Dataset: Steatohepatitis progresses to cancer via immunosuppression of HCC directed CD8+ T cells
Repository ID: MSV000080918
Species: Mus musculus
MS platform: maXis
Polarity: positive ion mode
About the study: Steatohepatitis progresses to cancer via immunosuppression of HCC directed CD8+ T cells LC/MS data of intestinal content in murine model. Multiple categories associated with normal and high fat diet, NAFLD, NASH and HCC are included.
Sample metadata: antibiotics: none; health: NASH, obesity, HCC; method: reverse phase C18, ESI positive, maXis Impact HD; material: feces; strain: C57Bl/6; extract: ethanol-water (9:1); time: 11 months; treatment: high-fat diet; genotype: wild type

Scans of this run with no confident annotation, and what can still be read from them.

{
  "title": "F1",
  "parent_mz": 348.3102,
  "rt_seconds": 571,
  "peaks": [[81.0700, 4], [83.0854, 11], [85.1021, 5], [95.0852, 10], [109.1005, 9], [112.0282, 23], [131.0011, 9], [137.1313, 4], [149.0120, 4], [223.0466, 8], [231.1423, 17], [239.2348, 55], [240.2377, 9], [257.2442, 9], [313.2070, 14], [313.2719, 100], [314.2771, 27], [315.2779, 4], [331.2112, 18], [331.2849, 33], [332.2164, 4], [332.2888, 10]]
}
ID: Tentatively the lipid MG 16:0 (C19H38O4, [M+NH4]+).
Fragment ions: 83.0854 C6H11+; 85.1021 C6H13+; 95.0852 C7H11+; 109.1005 C8H13+; 137.1313 C10H17+; 239.2348 C16H31O+; 313.2719 C19H37O3+ (H2O + NH3 lost); 331.2849 C19H39O4+ (NH3 lost)

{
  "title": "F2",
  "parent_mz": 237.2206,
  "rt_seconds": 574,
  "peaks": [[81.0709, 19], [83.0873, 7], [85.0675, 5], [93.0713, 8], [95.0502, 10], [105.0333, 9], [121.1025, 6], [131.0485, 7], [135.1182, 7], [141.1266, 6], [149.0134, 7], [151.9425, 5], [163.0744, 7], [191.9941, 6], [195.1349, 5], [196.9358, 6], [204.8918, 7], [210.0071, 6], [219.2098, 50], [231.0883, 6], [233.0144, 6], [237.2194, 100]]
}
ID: The ion is C16H29O+. A better scan would help confirm this.

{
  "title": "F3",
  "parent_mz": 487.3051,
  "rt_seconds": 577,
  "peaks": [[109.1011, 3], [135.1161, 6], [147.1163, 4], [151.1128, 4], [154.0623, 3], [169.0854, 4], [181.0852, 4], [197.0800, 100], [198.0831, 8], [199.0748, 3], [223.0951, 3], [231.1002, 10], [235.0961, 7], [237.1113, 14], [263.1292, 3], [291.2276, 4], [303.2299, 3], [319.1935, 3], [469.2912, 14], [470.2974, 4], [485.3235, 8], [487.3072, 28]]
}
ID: Ion formula probably C29H43O6+.
Fragment ions: 135.1161 C10H15+; 181.0852 C10H13O3+; 197.0800 C10H13O4+; 231.1002 C14H15O3+; 235.0961 C13H15O4+; 237.1113 C13H17O4+; 469.2912 C29H41O5+ (H2O lost); 487.3072 C29H43O6+ (precursor)

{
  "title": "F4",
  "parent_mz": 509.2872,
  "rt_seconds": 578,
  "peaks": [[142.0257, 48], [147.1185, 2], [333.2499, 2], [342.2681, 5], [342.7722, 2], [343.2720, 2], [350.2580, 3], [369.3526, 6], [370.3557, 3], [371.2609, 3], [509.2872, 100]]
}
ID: Ion formula probably C29H42NaO6+. This ion alone may not settle the call.
Fragment ions: 142.0257 C6H6O4+•; 509.2872 C29H42NaO6+ (precursor)

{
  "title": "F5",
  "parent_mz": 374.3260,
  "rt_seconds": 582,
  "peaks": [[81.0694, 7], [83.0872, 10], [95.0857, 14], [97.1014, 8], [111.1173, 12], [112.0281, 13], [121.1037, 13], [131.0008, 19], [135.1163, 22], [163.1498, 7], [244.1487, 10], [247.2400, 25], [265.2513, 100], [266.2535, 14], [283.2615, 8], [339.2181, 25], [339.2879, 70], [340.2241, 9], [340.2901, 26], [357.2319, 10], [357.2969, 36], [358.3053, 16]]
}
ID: Likely the lipid MG 18:1 (C21H40O4, [M+NH4]+).
Fragment ions: 81.0694 C6H9+; 95.0857 C7H11+; 97.1014 C7H13+; 111.1173 C8H15+; 135.1163 C10H15+; 247.2400 C18H31+; 265.2513 C18H33O+; 283.2615 C18H35O2+ (C3H9NO2 lost); 339.2879 C21H39O3+ (H2O + NH3 lost); 357.2969 C21H41O4+ (NH3 lost)

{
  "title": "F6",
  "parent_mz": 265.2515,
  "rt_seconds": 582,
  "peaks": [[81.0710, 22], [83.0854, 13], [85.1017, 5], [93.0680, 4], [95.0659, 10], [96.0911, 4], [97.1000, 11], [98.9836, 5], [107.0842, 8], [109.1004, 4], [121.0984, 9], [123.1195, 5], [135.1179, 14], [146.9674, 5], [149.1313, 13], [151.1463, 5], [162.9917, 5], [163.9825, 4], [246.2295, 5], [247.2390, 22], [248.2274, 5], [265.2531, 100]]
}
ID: The ion is C18H33O+. A better scan would help confirm this.

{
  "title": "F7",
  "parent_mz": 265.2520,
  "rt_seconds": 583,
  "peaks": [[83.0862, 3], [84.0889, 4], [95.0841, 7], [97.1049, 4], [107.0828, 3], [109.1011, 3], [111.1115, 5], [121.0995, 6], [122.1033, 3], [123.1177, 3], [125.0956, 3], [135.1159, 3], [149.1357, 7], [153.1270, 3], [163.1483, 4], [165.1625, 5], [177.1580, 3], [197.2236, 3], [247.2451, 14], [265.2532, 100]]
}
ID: The ion is C18H33O+. May be an in-source fragment.

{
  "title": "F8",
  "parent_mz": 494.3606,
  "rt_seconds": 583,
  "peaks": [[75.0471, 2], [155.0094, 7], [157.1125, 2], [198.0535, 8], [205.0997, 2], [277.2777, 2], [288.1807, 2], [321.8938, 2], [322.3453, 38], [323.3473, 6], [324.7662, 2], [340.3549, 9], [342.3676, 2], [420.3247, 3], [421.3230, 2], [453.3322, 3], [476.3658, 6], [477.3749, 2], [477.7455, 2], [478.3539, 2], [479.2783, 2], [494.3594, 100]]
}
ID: Likely the lipid LPE O-20:1 (C25H52NO6P, [M+H]+).
Fragment ions: 155.0094 C3H8O5P+; 322.3453 C22H44N+; 340.3549 C22H46NO+; 420.3247 C22H47NO4P+ (C3H6O2 lost); 453.3322 C23H50O6P+ (C2H3N lost); 494.3594 C25H53NO6P+ (precursor)

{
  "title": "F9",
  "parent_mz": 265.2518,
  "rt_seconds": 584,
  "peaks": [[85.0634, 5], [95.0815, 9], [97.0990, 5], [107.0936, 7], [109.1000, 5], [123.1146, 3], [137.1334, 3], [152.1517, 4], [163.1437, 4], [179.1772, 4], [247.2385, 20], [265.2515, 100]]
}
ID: The ion is C18H33O+. May be an in-source fragment.

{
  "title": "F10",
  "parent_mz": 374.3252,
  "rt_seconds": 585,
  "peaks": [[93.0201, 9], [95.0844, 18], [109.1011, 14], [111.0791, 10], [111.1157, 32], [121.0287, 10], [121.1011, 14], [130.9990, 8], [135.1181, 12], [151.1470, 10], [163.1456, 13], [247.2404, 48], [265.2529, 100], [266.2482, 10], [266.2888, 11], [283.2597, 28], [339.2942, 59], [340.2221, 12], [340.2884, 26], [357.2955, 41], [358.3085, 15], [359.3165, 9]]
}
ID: Likely the lipid MG 18:1 (C21H40O4, [M+NH4]+).
Fragment ions: 95.0844 C7H11+; 109.1011 C8H13+; 111.0791 C7H11O+; 111.1157 C8H15+; 121.1011 C9H13+; 151.1470 C11H19+; 247.2404 C18H31+; 265.2529 C18H33O+

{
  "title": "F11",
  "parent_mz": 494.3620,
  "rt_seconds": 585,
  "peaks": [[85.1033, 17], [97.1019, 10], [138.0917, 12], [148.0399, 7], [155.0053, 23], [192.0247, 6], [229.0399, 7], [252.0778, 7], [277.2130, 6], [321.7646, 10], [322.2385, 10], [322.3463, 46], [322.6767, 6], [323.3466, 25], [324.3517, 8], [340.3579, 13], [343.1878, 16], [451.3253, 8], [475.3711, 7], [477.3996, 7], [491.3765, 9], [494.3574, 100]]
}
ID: The ion is C25H53NO6P+. A better scan would help confirm this.

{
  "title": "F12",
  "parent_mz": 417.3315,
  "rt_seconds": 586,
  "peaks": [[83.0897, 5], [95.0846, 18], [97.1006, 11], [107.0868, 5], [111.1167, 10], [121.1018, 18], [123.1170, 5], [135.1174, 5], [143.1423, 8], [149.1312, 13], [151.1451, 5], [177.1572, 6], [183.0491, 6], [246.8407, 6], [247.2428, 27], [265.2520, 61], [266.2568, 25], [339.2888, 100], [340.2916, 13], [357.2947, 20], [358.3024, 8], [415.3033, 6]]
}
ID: Fragments with one fitting formula: 123.1170 C9H15+, 121.1018 C9H13+, 111.1167 C8H15+, 97.1006 C7H13+.

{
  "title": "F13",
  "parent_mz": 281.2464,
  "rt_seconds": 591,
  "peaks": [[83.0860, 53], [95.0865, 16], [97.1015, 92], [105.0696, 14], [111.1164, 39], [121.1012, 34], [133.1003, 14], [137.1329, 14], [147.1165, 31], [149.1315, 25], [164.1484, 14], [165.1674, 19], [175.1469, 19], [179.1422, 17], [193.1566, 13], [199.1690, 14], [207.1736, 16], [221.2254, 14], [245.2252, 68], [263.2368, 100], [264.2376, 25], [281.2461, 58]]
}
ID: Ion C18H33O2+, likely [M+H]+ of C18H32O2; structure open. Class: Fatty Acyls.
Fragment ions: 83.0860 C6H11+; 97.1015 C7H13+; 105.0696 C8H9+; 111.1164 C8H15+; 121.1012 C9H13+; 133.1003 C10H13+; 137.1329 C10H17+; 147.1165 C11H15+; 149.1315 C11H17+; 179.1422 C12H19O+; 199.1690 C12H23O2+ (C6H10 lost); 207.1736 C14H23O+ (C4H10O lost); 221.2254 C16H29+ (C2H4O2 lost); 245.2252 C18H29+ (2 H2O lost); 263.2368 C18H31O+ (H2O lost); 281.2461 C18H33O2+ (precursor)

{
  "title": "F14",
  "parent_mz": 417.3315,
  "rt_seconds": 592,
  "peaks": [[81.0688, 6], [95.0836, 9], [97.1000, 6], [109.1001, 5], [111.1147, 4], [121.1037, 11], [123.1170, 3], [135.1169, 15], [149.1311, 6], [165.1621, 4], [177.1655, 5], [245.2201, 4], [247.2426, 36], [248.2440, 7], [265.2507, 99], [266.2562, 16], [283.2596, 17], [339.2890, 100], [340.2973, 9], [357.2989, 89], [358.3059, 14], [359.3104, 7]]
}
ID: Tentative formulas, best first: C22H45N2O5+ (63% of fragment height). Fragments with one fitting formula: 135.1169 C10H15+, 97.1000 C7H13+.

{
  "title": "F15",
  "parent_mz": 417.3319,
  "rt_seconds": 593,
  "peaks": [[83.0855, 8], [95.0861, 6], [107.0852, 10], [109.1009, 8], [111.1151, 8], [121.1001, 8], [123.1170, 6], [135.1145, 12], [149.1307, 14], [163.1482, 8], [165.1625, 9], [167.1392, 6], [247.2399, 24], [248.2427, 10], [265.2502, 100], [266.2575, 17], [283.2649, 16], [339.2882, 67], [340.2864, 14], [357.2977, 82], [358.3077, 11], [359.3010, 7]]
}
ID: Tentative formulas, best first: C22H45N2O5+ (64% of fragment height). Fragments with one fitting formula: 163.1482 C12H19+, 123.1170 C9H15+, 109.1009 C8H13+, 107.0852 C8H11+, 95.0861 C7H11+, 83.0855 C6H11+.

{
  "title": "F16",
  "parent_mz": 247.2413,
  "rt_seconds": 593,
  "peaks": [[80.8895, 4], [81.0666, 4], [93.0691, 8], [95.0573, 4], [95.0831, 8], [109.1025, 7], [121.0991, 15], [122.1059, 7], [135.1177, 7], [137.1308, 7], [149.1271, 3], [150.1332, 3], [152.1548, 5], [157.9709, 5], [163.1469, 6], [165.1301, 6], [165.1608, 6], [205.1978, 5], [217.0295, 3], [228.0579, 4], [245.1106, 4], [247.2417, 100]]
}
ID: The ion is C18H31+. May be an in-source fragment.

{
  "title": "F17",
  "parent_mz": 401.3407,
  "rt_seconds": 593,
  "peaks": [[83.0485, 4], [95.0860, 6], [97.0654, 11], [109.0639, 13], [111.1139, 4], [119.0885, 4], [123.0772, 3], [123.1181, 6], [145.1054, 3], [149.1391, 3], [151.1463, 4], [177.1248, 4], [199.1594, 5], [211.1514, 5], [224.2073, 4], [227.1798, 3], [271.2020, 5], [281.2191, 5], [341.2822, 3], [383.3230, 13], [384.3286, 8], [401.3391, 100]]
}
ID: The ion is C27H45O2+.

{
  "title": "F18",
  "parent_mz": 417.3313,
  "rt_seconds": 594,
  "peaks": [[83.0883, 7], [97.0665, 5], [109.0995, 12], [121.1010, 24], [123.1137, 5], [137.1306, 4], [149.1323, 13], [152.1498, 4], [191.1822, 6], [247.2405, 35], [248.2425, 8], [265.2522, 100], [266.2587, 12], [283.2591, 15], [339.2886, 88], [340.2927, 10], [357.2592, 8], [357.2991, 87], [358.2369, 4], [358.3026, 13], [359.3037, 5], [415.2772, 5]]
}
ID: Tentative formulas, best first: C22H45N2O5+ (52% of fragment height). Fragments with one fitting formula: 149.1323 C11H17+, 121.1010 C9H13+.

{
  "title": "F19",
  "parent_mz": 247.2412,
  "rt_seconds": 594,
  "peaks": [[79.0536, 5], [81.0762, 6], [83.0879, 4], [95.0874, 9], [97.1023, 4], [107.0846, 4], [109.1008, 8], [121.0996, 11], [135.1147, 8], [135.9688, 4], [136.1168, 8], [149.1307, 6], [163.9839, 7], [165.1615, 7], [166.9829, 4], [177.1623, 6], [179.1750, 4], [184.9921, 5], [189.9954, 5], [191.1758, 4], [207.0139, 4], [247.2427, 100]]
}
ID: Ion formula probably C18H31+. A better scan would help confirm this.

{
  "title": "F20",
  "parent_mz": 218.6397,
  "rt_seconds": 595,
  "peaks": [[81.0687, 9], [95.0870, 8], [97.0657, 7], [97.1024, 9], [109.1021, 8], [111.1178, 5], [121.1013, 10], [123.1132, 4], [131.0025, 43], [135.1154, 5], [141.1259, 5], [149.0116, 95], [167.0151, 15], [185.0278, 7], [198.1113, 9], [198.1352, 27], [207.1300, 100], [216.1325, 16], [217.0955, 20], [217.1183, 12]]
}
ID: Not annotated.

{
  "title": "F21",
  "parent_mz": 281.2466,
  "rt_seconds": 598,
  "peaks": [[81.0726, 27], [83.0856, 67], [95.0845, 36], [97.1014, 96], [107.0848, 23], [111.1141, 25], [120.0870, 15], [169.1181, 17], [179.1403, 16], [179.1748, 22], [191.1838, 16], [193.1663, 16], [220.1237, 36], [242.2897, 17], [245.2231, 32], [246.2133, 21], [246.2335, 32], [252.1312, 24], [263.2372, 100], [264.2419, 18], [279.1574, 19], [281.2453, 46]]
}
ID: The ion is C18H33O2+.

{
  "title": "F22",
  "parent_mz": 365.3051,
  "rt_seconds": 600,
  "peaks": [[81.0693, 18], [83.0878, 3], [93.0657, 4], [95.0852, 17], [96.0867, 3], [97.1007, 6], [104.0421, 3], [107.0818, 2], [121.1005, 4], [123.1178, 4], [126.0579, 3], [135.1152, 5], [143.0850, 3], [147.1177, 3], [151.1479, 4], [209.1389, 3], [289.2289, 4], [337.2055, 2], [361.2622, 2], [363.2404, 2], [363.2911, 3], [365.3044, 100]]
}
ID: The ion is C23H41O3+.
